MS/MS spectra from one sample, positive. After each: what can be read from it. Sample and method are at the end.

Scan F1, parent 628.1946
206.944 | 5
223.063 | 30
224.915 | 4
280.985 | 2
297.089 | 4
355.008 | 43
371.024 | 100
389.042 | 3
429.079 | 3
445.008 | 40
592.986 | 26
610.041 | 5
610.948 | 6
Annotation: Reads as siloxane background ion. A better scan would help confirm this. Confidence 0.93. It comes off at 10.0 min.

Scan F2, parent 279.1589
149.023 | 100 (C8H5O3+)
229.924 | 18
239.902 | 3
239.922 | 7
Annotation: Likely formula C16H22O4 ([M+H]+, ion C16H23O4+). A better scan would help confirm this. Confidence 0.91. It comes off at 10.1 min.
Chance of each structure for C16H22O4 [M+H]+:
  Dibutyl phthalate, CCCCOC(=O)c1ccccc1C(=O)OCCCC (30%)
  Diisobutyl phthalate, CC(C)COC(=O)c1ccccc1C(=O)OCC(C)C (10%)
  MEHP, CCCCC(CC)COC(=O)c1ccccc1C(=O)O (7%)
  Octyl hydrogen phthalate, CCCCCCCCOC(=O)c1ccccc1C(=O)O (5%)
  other (48%)

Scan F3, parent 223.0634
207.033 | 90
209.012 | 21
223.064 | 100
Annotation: Reads as siloxane background ion. A better scan would help confirm this. Confidence 0.93. It comes off at 10.1 min.

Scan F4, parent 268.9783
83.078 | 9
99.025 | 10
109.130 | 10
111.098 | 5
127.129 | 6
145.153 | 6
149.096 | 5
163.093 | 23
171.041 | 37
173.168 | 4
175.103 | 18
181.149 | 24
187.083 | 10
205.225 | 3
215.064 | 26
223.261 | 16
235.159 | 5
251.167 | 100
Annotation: Reads as inorganic or metal-containing ion. A better scan would help confirm this. Confidence 0.78. It comes off at 10.1 min.

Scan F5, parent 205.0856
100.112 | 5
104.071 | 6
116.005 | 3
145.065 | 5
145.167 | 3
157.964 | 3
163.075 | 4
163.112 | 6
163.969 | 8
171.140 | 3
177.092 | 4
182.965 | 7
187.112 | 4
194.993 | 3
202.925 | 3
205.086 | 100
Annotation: Ion formula probably C12H13O3+. A better scan would help confirm this. It comes off at 10.4 min.

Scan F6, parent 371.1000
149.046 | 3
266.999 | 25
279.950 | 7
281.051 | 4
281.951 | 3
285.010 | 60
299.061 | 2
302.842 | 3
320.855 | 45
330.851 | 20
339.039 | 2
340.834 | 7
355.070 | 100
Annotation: Reads as siloxane background ion. Confidence 0.95. It comes off at 10.5 min.

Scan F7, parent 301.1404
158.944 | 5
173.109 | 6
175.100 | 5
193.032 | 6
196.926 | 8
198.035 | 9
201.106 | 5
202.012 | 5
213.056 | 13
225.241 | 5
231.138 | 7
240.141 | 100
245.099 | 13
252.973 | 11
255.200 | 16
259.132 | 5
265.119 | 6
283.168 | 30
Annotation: Composition C16H22NaO4+; not identified further. This ion alone may not settle the call. Some main peaks are unassigned, so the spectrum may be mixed. It comes off at 10.6 min.

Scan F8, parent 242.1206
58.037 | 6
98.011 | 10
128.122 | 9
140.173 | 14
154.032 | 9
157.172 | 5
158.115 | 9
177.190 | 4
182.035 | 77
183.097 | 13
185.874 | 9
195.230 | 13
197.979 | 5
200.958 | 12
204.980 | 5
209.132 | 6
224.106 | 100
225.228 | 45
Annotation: Ion formula probably C12H20NO2S+. A better scan would help confirm this. Some main peaks are unassigned, so the spectrum may be mixed. It comes off at 10.6 min.

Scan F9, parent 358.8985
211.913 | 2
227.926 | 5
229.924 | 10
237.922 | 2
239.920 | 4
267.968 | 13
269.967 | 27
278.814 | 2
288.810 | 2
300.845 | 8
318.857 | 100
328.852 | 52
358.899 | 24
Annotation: Reads as inorganic or metal-containing ion. Confidence 0.80. It comes off at 10.7 min.

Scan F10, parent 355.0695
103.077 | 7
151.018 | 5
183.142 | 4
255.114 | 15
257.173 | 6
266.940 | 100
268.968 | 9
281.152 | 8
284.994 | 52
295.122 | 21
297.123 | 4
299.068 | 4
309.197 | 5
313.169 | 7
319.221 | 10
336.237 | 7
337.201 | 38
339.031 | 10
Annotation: Reads as siloxane background ion. A better scan would help confirm this. Confidence 0.93. It comes off at 10.7 min.

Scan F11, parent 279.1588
149.023 | 100 (C8H5O3+)
211.913 | 3
227.039 | 5
229.924 | 39
239.903 | 5
239.922 | 14
249.904 | 5
Annotation: [M+H]+ of C16H22O4; a weak lead is Dibutyl phthalate, CCCCOC(=O)c1ccccc1C(=O)OCCCC or something close to it. Confidence 0.70. It comes off at 10.7 min.
Chance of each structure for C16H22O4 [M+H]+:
  Dibutyl phthalate, CCCCOC(=O)c1ccccc1C(=O)OCCCC (70%)
  other (30%)

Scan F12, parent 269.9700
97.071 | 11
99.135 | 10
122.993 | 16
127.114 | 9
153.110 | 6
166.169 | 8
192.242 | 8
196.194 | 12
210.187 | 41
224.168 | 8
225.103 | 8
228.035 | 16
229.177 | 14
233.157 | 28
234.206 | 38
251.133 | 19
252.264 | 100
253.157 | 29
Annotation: Reads as inorganic or metal-containing ion. A better scan would help confirm this. Confidence 0.78. It comes off at 10.9 min.

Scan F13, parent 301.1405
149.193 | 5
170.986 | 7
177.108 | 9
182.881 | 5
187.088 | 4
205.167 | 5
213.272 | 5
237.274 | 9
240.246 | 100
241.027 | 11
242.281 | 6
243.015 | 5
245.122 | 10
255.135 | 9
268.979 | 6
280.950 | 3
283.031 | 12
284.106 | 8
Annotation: Ion formula probably C16H22NaO4+. A better scan would help confirm this. Some main peaks are unassigned, so the spectrum may be mixed. It comes off at 10.9 min.

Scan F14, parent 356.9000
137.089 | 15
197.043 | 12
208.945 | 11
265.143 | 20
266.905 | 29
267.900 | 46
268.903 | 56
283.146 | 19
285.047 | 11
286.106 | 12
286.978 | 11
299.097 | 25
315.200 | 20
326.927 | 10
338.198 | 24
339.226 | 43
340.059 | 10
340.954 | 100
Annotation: Reads as inorganic or metal-containing ion. A better scan would help confirm this. Confidence 0.78. It comes off at 11.0 min.

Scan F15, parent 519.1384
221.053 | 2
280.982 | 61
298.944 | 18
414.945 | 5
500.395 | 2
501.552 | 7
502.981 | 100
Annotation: Reads as siloxane background ion. A better scan would help confirm this. Confidence 0.93. It comes off at 11.1 min.

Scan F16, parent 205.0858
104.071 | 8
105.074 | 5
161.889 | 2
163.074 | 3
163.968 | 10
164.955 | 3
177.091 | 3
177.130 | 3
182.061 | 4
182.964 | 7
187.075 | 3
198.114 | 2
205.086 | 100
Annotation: Ion formula probably C12H13O3+. A better scan would help confirm this. It comes off at 11.1 min.

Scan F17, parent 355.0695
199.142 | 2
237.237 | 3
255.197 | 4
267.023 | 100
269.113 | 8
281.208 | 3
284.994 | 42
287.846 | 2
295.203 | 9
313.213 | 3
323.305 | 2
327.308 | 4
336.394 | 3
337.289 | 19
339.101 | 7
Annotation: Reads as siloxane background ion. A better scan would help confirm this. Confidence 0.93. It comes off at 11.1 min.

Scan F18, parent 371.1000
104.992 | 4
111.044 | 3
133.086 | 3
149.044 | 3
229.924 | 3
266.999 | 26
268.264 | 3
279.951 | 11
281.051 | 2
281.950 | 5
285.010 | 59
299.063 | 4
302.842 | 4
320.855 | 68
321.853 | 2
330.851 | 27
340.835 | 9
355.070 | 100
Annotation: Reads as siloxane background ion. A better scan would help confirm this. Confidence 0.93. It comes off at 11.2 min.

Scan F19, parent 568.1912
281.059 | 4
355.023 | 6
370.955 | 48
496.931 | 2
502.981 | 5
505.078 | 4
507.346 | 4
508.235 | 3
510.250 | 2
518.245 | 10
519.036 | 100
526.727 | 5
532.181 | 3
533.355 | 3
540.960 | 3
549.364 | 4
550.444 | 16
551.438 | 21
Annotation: Reads as siloxane background ion. A better scan would help confirm this. Confidence 0.89. It comes off at 11.3 min.

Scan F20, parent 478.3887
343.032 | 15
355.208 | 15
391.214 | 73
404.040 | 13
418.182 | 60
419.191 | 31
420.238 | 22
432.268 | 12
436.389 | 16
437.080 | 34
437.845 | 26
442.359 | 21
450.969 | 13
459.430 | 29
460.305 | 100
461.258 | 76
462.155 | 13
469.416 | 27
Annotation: Ion formula probably C29H52NO4+. A better scan would help confirm this. Some main peaks are unassigned, so the spectrum may be mixed. It comes off at 11.3 min.

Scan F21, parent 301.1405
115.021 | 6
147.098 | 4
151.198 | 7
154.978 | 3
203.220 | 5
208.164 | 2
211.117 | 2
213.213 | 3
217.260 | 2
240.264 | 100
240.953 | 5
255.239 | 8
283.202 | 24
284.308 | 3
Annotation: Composition C16H22NaO4+; not identified further. This ion alone may not settle the call. Some main peaks are unassigned, so the spectrum may be mixed. It comes off at 11.3 min.

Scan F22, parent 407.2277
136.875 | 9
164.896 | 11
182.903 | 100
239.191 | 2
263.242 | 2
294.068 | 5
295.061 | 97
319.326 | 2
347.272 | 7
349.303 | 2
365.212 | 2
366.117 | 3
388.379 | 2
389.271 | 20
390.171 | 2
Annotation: Composition C20H39O4S2+; not identified further. A better scan would help confirm this. Some main peaks are unassigned, so the spectrum may be mixed. It comes off at 11.4 min.

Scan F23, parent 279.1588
149.023 | 100 (C8H5O3+)
211.913 | 2
229.924 | 34
239.903 | 6
239.922 | 13
249.903 | 3
Annotation: [M+H]+ of C16H22O4; a weak lead is Dibutyl phthalate, CCCCOC(=O)c1ccccc1C(=O)OCCCC or something close to it. Confidence 0.70. It comes off at 11.5 min.
Chance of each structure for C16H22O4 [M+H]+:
  Dibutyl phthalate, CCCCOC(=O)c1ccccc1C(=O)OCCCC (70%)
  other (30%)

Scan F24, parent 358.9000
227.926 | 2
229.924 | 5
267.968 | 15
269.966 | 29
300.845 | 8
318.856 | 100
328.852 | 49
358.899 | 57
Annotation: Reads as inorganic or metal-containing ion. Confidence 0.80. It comes off at 11.5 min.

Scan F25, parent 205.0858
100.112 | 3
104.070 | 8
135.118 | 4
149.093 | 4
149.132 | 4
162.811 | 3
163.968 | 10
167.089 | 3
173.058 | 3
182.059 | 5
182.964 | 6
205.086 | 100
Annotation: Ion formula probably C12H13O3+. A better scan would help confirm this. It comes off at 11.6 min.

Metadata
Acquired on: LTQ Velos ETD
This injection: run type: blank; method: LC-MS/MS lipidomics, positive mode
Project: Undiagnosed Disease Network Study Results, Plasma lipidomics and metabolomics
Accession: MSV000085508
